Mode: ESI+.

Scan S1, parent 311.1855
- 111.0440: 0.040 <C6H7O2+>
- 153.0547: 0.084 <C8H9O3+ loss of C9H18O2>
- 181.0495: 0.044 <C9H9O4+ loss of C8H18O>
- 191.1066: 0.046 <C12H15O2+ loss of C5H12O3>
- 209.1172: 1.000 <C12H17O3+ loss of C5H10O2>
- 237.1122: 0.769 <C13H17O4+ loss of C4H10O>
- 255.1227: 0.139 <C13H19O5+ loss of C4H8>
- 293.1749: 0.064 <C17H25O4+ loss of H2O>
- 311.1859: 0.050 <precursor>
Interpretation: Best ion formula, uncertain: C17H27O5+. Estimated probability 0.83. It comes off at 9.1 min.

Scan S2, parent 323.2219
- 79.0545: 0.166 <C6H7+>
- 81.0701: 0.267 <C6H9+>
- 91.0543: 0.361 <C7H7+>
- 93.0700: 0.392 <C7H9+>
- 95.0856: 0.359 <C7H11+>
- 97.0648: 0.221 <C6H9O+>
- 105.0700: 0.340 <C8H9+>
- 107.0857: 0.303 <C8H11+>
- 109.1013: 0.153 <C8H13+>
- 113.0962: 0.240 <C7H13O+>
- 119.0857: 0.390 <C9H11+>
- 121.1013: 0.514 <C9H13+>
- 131.0856: 0.324 <C10H11+ loss of C9H20O4>
- 133.1013: 1.000 <C10H13+ loss of C9H18O4>
- 135.1169: 0.337 <C10H15+ loss of C9H16O4>
- 143.0858: 0.151 <C11H11+ loss of C8H20O4>
- 145.1012: 0.350 <C11H13+ loss of C8H18O4>
- 147.1170: 0.629 <C11H15+ loss of C8H16O4>
- 149.0960: 0.191 <C10H13O+ loss of C9H18O3>
- 155.1067: 0.452 <C9H15O2+ loss of C10H16O2>
- 157.1013: 0.277 <C12H13+ loss of C7H18O4>
- 159.1171: 0.172 <C12H15+ loss of C7H16O4>
- 171.1169: 0.430 <C13H15+ loss of C6H16O4>
- 173.1326: 0.179 <C13H17+ loss of C6H14O4>
- 185.1328: 0.203
- 189.1277: 0.158 <C13H17O+ loss of C6H14O3>
- 203.1433: 0.188 <C14H19O+ loss of C5H12O3>
- 203.1797: 0.207 <C15H23+ loss of C4H8O4>
- 213.1289: 0.206
- 213.1638: 0.769 <C16H21+ loss of C3H10O4>
- 231.1397: 0.178
- 231.1746: 0.846 <C16H23O+ loss of C3H8O3>
- 245.1542: 0.272 <C16H21O2+ loss of C3H10O2>
- 273.1499: 0.240
- 291.1607: 0.288
- 323.2234: 0.507 <precursor>
Interpretation: Tentatively the lipid MG 16:4 (C19H30O4, [M+H]+). Estimated probability 0.50. It comes off at 9.2 min.

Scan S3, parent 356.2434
- 81.0702: 0.103 <C6H9+>
- 93.0700: 0.127 <C7H9+>
- 105.0699: 0.095 <C8H9+>
- 107.0856: 0.245 <C8H11+>
- 109.1012: 0.145 <C8H13+>
- 119.0859: 0.132 <C9H11+>
- 121.1014: 0.137 <C9H13+>
- 133.1013: 0.152 <C10H13+>
- 159.1172: 0.126 <C12H15+ loss of C7H19NO5>
- 173.0964: 0.110 <C12H13O+ loss of C7H21NO4>
- 173.1325: 0.132 <C13H17+ loss of C6H17NO5>
- 187.1118: 0.141 <C13H15O+ loss of C6H19NO4>
- 189.1053: 0.110
- 201.1278: 0.161
- 209.1173: 0.671 <C12H17O3+ loss of C7H17NO2>
- 219.1377: 0.160
- 229.1227: 0.250
- 229.1581: 0.106 <C16H21O+ loss of C3H13NO4>
- 233.1550: 0.107
- 237.1125: 1.000
- 243.1390: 0.127 <C16H19O2+ loss of C3H15NO3>
- 247.1322: 0.157
- 255.1224: 0.285 <C13H19O5+ loss of C6H15N>
- 261.1489: 0.214 <C16H21O3+ loss of C3H13NO2>
- 279.1598: 0.101 <C16H23O4+ loss of C3H11NO>
- 289.1434: 0.180
- 289.1799: 0.114 <C18H25O3+ loss of CH9NO2>
- 293.1757: 0.366 <C17H25O4+ loss of C2H9NO>
- 303.1588: 0.107
- 303.1956: 0.105 <C19H27O3+ loss of 2 H2O + NH3>
- 307.1546: 0.256
- 311.1857: 0.528 <C17H27O5+ loss of C2H7N>
- 321.1697: 0.181
- 321.2068: 0.127 <C19H29O4+ loss of H2O + NH3>
- 339.1378: 0.159
- 339.1796: 0.174
Interpretation: Best ion formula, uncertain: C19H34NO5+. Estimated probability 0.76. It comes off at 9.2 min.

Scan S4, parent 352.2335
- 79.0545: 0.134 <C6H7+>
- 81.0701: 0.160 <C6H9+>
- 91.0543: 0.274 <C7H7+>
- 93.0700: 0.165 <C7H9+>
- 95.0856: 0.107 <C7H11+>
- 97.0649: 0.230 <C6H9O+>
- 97.1013: 0.396 <C7H13+>
- 105.0700: 0.248 <C8H9+>
- 107.0857: 0.192 <C8H11+>
- 117.0548: 0.245 <C5H9O3+>
- 117.0699: 0.218 <C9H9+>
- 119.0857: 0.424 <C9H11+>
- 125.0962: 0.792 <C8H13O+>
- 129.0700: 0.141 <C10H9+>
- 131.0857: 0.262 <C10H11+>
- 133.1013: 0.135 <C10H13+>
- 141.0700: 0.147 <C11H9+>
- 143.0857: 0.227 <C11H11+>
- 145.1013: 0.580 <C11H13+>
- 157.1027: 0.199
- 157.1225: 1.000 <C9H17O2+ loss of C7H17NO5>
- 159.1170: 0.273 <C12H15+ loss of C4H19NO7>
- 169.1013: 0.484 <C13H13+ loss of C3H21NO7>
- 169.1226: 0.135 <C10H17O2+ loss of C6H17NO5>
- 183.1171: 0.229 <C14H15+ loss of C2H19NO7>
- 185.0966: 0.129 <C13H13O+ loss of C3H21NO6>
- 185.1327: 0.228 <C14H17+ loss of C2H17NO7>
- 187.1119: 0.584 <C13H15O+ loss of C3H19NO6>
- 201.1275: 0.134
- 203.1433: 0.122 <C14H19O+ loss of C2H15NO6>
- 205.1225: 0.930 <C13H17O2+ loss of C3H17NO5>
- 215.1433: 0.138
- 229.1228: 0.142
- 281.1906: 0.135
- 299.2004: 0.270
- 317.2112: 0.114
Interpretation: Likely formula C16H30O7 ([M+NH4]+, ion C16H34NO7+). This scan alone may not settle the call. Estimated probability 0.92. It comes off at 9.2 min.

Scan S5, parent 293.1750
- 81.0701: 0.313 <C6H9+>
- 85.0650: 0.297 <C5H9O+>
- 93.0701: 0.221 <C7H9+>
- 95.0857: 0.395 <C7H11+ loss of C10H14O4>
- 105.0701: 0.217 <C8H9+ loss of C9H16O4>
- 107.0858: 0.271 <C8H11+ loss of C9H14O4>
- 109.0650: 0.266 <C7H9O+ loss of C10H16O3>
- 109.1014: 1.000 <C8H13+ loss of C9H12O4>
- 119.0857: 0.430 <C9H11+ loss of C8H14O4>
- 121.1012: 0.266 <C9H13+ loss of C8H12O4>
- 123.0804: 0.202 <C8H11O+ loss of C9H14O3>
- 131.0858: 0.194 <C10H11+ loss of C7H14O4>
- 133.1015: 0.337 <C10H13+ loss of C7H12O4>
- 137.0963: 0.194 <C9H13O+ loss of C8H12O3>
- 145.1013: 0.278 <C11H13+ loss of C6H12O4>
- 147.1168: 0.207 <C11H15+ loss of C6H10O4>
- 149.0963: 0.214 <C10H13O+ loss of C7H12O3>
- 159.1170: 0.452 <C12H15+ loss of C5H10O4>
- 173.0964: 0.369 <C12H13O+ loss of C5H12O3>
- 173.1327: 0.306 <C13H17+ loss of C4H8O4>
- 175.1119: 0.206 <C12H15O+ loss of C5H10O3>
- 187.1118: 0.482 <C13H15O+ loss of C4H10O3>
- 187.1483: 0.246 <C14H19+ loss of C3H6O4>
- 191.1066: 0.389 <C12H15O2+ loss of C5H10O2>
- 201.0908: 0.243
- 201.1277: 0.258 <C14H17O+ loss of C3H8O3>
- 215.1433: 0.296 <C15H19O+ loss of C2H6O3>
- 219.1019: 0.266 <C13H15O3+ loss of C4H10O>
- 233.1174: 0.261 <C14H17O3+ loss of C3H8O>
- 233.1536: 0.402 <C15H21O2+ loss of C2H4O2>
- 247.1693: 0.323 <C16H23O2+ loss of CH2O2>
- 261.1127: 0.219
- 261.1488: 0.389 <C16H21O3+ loss of CH4O>
- 275.1642: 0.388 <C17H23O3+ loss of H2O>
- 275.2007: 0.341
- 293.1751: 0.541 <precursor>
Interpretation: Ion formula C17H25O4+; adduct and structure open. This scan alone may not settle the call. Estimated probability 0.98. It comes off at 9.2 min.

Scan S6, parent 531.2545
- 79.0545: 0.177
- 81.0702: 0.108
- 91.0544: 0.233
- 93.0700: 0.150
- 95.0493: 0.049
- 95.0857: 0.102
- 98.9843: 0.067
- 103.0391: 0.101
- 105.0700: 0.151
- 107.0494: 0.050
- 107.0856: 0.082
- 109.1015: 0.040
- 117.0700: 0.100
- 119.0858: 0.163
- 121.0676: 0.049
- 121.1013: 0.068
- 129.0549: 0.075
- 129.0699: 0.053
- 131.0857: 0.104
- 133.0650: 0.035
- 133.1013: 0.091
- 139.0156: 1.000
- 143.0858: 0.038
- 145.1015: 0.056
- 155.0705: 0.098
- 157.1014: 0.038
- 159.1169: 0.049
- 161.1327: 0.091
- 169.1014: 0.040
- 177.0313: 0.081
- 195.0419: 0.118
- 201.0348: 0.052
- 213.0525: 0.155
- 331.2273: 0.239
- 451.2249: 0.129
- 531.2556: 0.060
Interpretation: By mass alone: 161.1327 C12H17+, 155.0705 C8H11O3+, 145.1015 C11H13+, 133.1013 C10H13+, 131.0857 C10H11+, 129.0699 C10H9+, 129.0549 C6H9O3+, 121.1013 C9H13+, 119.0858 C9H11+, 117.0700 C9H9+, 107.0856 C8H11+, 105.0700 C8H9+, 103.0391 C4H7O3+, 95.0857 C7H11+, 93.0700 C7H9+, 91.0544 C7H7+, 81.0702 C6H9+, 79.0545 C6H7+. Often a marker: 91.0544 (benzyl or tropylium); isomers are possible. Ranked ion formulas (unconfirmed): C26H44O7PS+ 0.11. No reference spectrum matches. It comes off at 9.2 min.

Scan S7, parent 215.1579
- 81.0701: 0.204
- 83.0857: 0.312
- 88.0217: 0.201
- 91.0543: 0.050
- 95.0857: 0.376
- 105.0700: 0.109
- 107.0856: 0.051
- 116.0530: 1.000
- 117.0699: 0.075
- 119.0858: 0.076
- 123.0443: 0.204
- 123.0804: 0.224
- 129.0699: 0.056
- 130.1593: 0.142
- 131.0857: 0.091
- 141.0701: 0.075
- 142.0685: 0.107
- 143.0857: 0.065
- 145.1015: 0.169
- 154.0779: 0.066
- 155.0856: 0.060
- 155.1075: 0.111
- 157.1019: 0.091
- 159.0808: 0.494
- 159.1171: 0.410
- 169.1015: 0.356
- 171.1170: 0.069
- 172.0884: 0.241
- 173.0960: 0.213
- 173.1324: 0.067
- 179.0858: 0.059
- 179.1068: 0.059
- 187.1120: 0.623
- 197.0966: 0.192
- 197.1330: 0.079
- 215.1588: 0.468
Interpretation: Likely formula C11H22N2S ([M+H]+, ion C11H23N2S+). It comes off at 9.2 min.

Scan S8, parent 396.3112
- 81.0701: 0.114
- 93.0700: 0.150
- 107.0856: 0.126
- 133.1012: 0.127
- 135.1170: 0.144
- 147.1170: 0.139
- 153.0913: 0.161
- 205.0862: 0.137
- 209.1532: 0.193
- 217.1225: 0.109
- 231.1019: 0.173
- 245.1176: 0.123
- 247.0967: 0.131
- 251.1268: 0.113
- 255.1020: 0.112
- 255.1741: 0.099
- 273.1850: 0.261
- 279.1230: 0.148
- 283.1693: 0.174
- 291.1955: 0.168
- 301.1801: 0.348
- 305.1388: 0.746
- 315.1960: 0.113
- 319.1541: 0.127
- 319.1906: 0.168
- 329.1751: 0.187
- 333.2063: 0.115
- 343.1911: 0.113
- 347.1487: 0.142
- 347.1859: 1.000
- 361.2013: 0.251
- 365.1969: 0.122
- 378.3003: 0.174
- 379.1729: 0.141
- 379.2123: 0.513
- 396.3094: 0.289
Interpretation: Best ion formula, uncertain: C23H42NO4+. This scan alone may not settle the call. Some main peaks are unassigned, so the spectrum may be mixed. It comes off at 9.2 min.

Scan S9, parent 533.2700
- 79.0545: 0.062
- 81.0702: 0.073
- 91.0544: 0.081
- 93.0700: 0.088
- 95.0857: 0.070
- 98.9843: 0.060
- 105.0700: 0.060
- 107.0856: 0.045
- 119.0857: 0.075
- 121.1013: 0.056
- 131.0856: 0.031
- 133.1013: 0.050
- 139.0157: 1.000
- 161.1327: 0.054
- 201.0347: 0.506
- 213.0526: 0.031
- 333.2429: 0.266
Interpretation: By mass alone: 161.1327 C12H17+, 133.1013 C10H13+, 121.1013 C9H13+, 119.0857 C9H11+, 105.0700 C8H9+, 95.0857 C7H11+, 93.0700 C7H9+, 91.0544 C7H7+, 81.0702 C6H9+, 79.0545 C6H7+. Ranked ion formulas (unconfirmed): C26H46O7PS+ 0.11. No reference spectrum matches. It comes off at 9.2 min.

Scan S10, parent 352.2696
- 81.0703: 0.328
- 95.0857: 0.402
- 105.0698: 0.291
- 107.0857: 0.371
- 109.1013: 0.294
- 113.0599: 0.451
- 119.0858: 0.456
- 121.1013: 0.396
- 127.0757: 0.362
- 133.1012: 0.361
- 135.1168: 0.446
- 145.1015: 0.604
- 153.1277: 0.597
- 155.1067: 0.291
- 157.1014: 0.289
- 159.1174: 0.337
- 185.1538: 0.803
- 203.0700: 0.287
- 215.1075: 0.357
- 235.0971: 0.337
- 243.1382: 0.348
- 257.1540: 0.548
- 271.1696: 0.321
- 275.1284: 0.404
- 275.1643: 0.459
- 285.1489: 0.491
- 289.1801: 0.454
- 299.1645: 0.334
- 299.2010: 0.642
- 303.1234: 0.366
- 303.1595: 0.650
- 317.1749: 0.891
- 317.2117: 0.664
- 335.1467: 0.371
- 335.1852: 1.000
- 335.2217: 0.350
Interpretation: Ion formula C17H38NO6+; adduct and structure open. This scan alone may not settle the call. Some main peaks are unassigned, so the spectrum may be mixed. It comes off at 9.3 min.

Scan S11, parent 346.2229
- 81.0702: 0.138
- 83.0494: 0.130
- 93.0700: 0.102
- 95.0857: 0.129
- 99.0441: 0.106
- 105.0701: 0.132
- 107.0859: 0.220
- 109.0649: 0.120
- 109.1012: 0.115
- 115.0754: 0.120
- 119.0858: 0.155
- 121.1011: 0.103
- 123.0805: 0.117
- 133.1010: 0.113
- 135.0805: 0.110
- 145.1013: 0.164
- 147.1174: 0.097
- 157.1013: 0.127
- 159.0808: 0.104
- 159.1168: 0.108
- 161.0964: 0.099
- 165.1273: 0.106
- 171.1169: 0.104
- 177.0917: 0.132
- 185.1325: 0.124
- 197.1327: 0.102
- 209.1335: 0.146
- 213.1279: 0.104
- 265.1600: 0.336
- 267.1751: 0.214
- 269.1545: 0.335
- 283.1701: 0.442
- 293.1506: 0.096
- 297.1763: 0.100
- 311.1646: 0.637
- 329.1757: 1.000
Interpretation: Best ion formula, uncertain: C17H32NO6+. The call may need more than this one scan. It comes off at 9.3 min.

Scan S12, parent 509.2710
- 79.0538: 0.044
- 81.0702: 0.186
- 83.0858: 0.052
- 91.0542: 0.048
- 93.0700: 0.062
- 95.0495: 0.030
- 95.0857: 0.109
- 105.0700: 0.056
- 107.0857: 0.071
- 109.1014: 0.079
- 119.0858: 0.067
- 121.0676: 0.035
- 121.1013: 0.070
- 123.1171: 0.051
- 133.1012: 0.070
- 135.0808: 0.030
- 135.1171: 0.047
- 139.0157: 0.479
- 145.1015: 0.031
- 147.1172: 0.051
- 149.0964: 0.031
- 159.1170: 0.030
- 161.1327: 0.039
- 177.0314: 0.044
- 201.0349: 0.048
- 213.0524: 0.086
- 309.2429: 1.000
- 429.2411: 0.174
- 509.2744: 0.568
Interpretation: By mass alone: 147.1172 C11H15+, 133.1012 C10H13+, 123.1171 C9H15+, 121.1013 C9H13+, 119.0858 C9H11+, 109.1014 C8H13+, 107.0857 C8H11+, 105.0700 C8H9+, 95.0857 C7H11+, 93.0700 C7H9+, 83.0858 C6H11+, 81.0702 C6H9+. Formula: undetermined. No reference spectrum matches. It comes off at 9.4 min.

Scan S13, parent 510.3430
- 86.0966: 0.043 <C5H12N+>
- 104.1071: 1.000 <C5H14NO+>
- 132.1021: 0.195 <C6H14NO2+>
- 310.2464: 0.049
- 510.3430: 0.729 <precursor>
Interpretation: Likely LDGCC 18:4, CCC=CCC=CCC=CCC=CCCCCC(=O)OCC(O)COC(OCC[N+](C)(C)C)C(=O)[O-] or a close isomer (C28H47NO7, [M+H]+). Estimated probability 0.75. It comes off at 9.4 min.

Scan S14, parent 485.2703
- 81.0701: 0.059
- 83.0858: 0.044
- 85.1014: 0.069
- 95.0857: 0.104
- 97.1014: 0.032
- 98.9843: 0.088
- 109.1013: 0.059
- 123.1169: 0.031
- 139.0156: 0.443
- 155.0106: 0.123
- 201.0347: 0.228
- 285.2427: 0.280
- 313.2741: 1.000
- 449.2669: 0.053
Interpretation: By mass alone: 109.1013 C8H13+, 95.0857 C7H11+, 85.1014 C6H13+, 81.0701 C6H9+. Formula: undetermined. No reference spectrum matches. It comes off at 9.4 min.

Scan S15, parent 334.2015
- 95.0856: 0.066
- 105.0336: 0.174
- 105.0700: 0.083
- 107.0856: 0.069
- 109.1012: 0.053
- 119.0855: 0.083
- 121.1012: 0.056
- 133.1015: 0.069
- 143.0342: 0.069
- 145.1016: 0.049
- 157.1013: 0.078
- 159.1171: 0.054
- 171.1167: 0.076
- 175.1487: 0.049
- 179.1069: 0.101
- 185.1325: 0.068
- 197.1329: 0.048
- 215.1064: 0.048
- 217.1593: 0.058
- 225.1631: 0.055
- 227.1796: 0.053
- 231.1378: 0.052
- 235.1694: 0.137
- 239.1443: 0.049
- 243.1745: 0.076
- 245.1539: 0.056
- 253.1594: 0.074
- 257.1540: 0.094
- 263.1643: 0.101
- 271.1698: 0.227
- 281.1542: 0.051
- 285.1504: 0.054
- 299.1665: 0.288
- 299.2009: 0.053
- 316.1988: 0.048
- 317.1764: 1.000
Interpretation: Likely formula C19H24O4 ([M+NH4]+, ion C19H28NO4+). It comes off at 9.4 min.

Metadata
Source given for the study: Ocean Environmental Samples
Instrument: Q Exactive
Method: Q Exactive
Data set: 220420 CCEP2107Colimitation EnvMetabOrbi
Tags: Ocean
